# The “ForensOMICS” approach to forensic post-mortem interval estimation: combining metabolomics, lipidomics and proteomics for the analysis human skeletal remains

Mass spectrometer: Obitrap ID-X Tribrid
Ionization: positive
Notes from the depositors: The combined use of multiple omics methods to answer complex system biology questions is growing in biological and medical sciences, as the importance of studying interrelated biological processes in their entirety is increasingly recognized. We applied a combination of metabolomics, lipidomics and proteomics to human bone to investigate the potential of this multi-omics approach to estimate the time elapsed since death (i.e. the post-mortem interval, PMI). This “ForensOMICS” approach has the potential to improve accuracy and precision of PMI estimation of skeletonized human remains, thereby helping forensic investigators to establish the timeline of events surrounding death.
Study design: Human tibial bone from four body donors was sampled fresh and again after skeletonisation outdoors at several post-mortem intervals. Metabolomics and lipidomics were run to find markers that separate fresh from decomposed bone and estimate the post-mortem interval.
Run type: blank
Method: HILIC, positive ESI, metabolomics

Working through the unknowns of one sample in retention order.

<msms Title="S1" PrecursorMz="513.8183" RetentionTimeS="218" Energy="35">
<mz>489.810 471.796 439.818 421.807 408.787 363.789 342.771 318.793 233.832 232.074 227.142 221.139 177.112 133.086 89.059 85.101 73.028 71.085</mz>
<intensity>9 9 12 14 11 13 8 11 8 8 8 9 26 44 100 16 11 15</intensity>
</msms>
Likely inorganic or metal-containing ion. A better scan would help confirm this. The spectrum may be mixed.

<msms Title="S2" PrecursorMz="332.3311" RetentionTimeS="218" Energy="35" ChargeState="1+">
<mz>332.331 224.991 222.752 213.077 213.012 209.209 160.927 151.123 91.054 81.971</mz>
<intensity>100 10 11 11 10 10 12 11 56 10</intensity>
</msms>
Ion formula C23H42N+; adduct and structure open. A better scan would help confirm this.

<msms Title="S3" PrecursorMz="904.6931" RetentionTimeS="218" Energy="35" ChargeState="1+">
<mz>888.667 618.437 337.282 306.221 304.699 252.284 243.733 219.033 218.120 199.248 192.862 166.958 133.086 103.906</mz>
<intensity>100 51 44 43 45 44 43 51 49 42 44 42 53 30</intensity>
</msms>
Ion formula probably C46H98NO15+. A better scan would help confirm this. Much of the strong signal is not assigned to this ion.

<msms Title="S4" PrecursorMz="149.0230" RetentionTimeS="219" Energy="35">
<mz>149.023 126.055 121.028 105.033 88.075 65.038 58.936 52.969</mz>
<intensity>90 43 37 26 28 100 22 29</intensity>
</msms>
Ion formula probably C8H5O3+. May be an in-source fragment.
Fragment ions: 65.038 C5H5+; 105.033 C7H5O+; 121.028 C7H5O2+; 149.023 C8H5O3+ (precursor)

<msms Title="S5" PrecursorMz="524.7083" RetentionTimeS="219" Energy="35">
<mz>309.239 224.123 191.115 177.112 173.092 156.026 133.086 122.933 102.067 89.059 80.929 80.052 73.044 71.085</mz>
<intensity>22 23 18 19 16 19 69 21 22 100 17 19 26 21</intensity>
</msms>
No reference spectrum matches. No formula scored well. The spectrum may be mixed.

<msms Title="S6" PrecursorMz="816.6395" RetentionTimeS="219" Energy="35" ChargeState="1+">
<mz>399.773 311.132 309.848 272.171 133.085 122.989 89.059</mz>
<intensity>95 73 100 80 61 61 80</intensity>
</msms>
Ion formula C42H90NO13+; adduct and structure open. A better scan would help confirm this. Much of the strong signal is not assigned to this ion.

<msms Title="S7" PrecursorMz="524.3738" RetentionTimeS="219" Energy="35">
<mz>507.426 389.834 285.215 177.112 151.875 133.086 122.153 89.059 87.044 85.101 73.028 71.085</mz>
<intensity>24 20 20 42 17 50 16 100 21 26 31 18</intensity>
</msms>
Ion formula probably C26H55NO7P+. Class: Glycerophospholipids. A better scan would help confirm this. The spectrum may be mixed.
Fragment ions: 71.085 C5H11+; 73.028 C3H5O2+; 85.101 C6H13+; 87.044 C4H7O2+

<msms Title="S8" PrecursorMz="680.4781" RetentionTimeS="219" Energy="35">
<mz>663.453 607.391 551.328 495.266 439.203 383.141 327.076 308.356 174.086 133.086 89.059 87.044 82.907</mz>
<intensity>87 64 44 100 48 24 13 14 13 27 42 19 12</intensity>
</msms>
Likely formula C42H63O4P ([M+NH4]+, ion C42H67NO4P+). Class: Organic phosphoric acids and derivatives.
Fragment ions: 327.076 C18H16O4P+; 383.141 C22H24O4P+; 439.203 C26H32O4P+; 495.266 C30H40O4P+; 551.328 C34H48O4P+; 607.391 C38H56O4P+; 663.453 C42H64O4P+
Possible structures for C42H63O4P [M+NH4]+ (probability): 0.30 Tris(2,4-di-tert-butylphenyl)phosphate, CC(C)(C)c1ccc(OP(=O)(Oc2ccc(C(C)(C)C)cc2C(C)(C)C)Oc2ccc(C(C)(C)C)cc2C(C)(C)C)c(C(C)(C)C)c1; 0.70 other
